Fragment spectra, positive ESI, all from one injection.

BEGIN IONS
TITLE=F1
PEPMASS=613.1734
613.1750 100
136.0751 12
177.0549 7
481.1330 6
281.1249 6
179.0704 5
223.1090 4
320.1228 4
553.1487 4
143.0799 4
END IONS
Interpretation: Formula: undetermined. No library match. Retention time: 181 s.

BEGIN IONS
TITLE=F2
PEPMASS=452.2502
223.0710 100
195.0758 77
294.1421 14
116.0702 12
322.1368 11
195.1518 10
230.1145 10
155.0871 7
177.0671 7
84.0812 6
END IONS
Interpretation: Low-mass fragments fit 116.0702 C5H10NO2+, 84.0812 C5H10N+. Formula: undetermined. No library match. Retention time: 148 s.

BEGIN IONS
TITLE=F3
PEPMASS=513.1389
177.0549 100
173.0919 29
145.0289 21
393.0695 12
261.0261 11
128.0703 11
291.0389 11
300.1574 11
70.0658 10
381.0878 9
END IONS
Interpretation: Low-mass fragments fit 173.0919 C7H13N2O3+, 128.0703 C6H10NO2+. Formula: undetermined. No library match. Retention time: 175 s.

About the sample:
Sample origin: Acinonyx jubatus
MS platform: maXis
Sample metadata: extract: 50% methanol; material: feces; method: C18 UHPLC, maXis Q-TOF, positive mode; treatment: beef-only diet
Project: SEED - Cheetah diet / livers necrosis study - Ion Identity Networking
Tags: cheetah, liver, diet, food, fecal
